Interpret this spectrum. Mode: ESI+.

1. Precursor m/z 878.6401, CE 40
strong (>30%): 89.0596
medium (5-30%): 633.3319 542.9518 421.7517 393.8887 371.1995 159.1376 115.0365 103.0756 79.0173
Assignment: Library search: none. No formula scored well. RT 12.5 min.

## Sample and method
Source: Canis lupus familiaris
Mass spectrometer: Thermo Q Exactive Orbitrap
Material: serum
Sample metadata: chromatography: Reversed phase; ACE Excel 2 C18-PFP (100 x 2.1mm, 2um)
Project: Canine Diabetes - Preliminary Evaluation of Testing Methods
